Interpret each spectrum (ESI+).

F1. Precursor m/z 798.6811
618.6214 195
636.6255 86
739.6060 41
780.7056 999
Best ion formula, uncertain: C47H92NO8+. Some main peaks are unassigned, so the spectrum may be mixed. RT = 1443 s

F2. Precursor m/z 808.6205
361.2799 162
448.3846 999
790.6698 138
C47H87NO7P+; most likely C47H88NO8P as [M+H-H2O]+. No structure assigned. (p = 0.73). RT = 1445 s

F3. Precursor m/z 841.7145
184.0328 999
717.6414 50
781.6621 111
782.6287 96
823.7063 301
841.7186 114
Best ion formula, uncertain: C49H98N2O6P+. This scan alone may not settle the call. RT = 1449 s

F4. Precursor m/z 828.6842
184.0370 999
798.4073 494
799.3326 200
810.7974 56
Lipid PC O-40:2 (C48H94NO7P, [M+H]+); chains and positions are not fixed. This scan alone may not settle the call. (p = 0.91). RT = 1452 s.
Peaks:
184.0370: C4H11NO5P+

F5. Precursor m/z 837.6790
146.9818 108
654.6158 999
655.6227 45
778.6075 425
Probably SM 42:1;O2, C47H95N2O6P, as [M+Na]+. (p = 0.83). RT = 1455 s.
Peaks:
146.9818: C2H5NaO4P+
778.6075: C44H86NNaO6P+

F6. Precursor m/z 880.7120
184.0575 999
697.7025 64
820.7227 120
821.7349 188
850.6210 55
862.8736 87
Best ion formula, uncertain: C52H99NO7P+. This scan alone may not settle the call. RT = 1460 s

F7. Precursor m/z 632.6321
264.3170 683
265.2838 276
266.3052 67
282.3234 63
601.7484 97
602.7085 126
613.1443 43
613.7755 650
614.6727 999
Ion formula C42H82NO2+; adduct and structure open. This scan alone may not settle the call. Some main peaks are unassigned, so the spectrum may be mixed. RT = 1468 s

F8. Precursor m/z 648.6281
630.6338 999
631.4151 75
Ion formula C42H82NO3+; adduct and structure open. This scan alone may not settle the call. Some main peaks are unassigned, so the spectrum may be mixed. RT = 1470 s

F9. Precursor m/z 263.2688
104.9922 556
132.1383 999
Best ion formula, uncertain: C14H35N2O2+. This scan alone may not settle the call. (p = 0.73). RT = 1481 s.
Peaks:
132.1383: C7H18NO+

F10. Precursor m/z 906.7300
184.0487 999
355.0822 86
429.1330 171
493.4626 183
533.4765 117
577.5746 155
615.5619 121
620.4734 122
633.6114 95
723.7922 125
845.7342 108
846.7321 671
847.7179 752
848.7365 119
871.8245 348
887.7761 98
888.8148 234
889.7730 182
Best ion formula, uncertain: C54H101NO7P+. This scan alone may not settle the call. RT = 1488 s

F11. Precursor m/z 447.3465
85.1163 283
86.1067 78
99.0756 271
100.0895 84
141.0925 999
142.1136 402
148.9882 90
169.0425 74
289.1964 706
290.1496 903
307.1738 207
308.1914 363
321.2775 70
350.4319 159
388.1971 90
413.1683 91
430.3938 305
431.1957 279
Best ion formula, uncertain: C28H47O4+. Some main peaks are unassigned, so the spectrum may be mixed. RT = 1490 s

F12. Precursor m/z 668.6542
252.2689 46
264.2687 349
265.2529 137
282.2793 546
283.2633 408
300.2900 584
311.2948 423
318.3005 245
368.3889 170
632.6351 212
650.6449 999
Probably Cer 42:0;O3, C42H85NO4, as [M+H]+. (p = 0.75). RT = 1492 s.
Peaks:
252.2689: C17H34N+
264.2687: C18H34N+
265.2529: C18H33O+
282.2793: C18H36NO+
283.2633: C18H35O2+
300.2900: C18H38NO2+
311.2948: C20H39O2+
318.3005: C18H40NO3+
368.3889: C24H50NO+
632.6351: C42H82NO2+
650.6449: C42H84NO3+

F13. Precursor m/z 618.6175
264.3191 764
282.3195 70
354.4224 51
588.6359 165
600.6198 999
Reads as inorganic or metal-containing ion. This scan alone may not settle the call. (p = 0.78). RT = 1495 s

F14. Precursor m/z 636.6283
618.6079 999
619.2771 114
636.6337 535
Reads as inorganic or metal-containing ion. This scan alone may not settle the call. (p = 0.78). RT = 1495 s

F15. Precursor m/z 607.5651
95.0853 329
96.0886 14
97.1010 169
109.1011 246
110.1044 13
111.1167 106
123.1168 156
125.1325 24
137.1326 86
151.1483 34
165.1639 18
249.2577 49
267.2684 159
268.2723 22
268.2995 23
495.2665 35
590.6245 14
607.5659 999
Ion formula C39H75O4+; adduct and structure open. Class: Glycerolipids. (p = 1.00). RT = 1503 s.
Peaks:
95.0853: C7H11+
97.1010: C7H13+
109.1011: C8H13+
111.1167: C8H15+
123.1168: C9H15+
125.1325: C9H17+
137.1326: C10H17+
151.1483: C11H19+
165.1639: C12H21+
249.2577: C18H33+
267.2684: C18H35O+
607.5659: C39H75O4+ (precursor)

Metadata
Organism: Homo sapiens
Acquired on: LTQ Velos ETD
Study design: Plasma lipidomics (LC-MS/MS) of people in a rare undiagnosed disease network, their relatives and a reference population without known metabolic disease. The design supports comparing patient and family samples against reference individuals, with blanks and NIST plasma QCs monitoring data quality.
This injection: material: blood plasma; clinical group: reference population, no known metabolic disease; method: LC-MS/MS lipidomics positive mode
Title: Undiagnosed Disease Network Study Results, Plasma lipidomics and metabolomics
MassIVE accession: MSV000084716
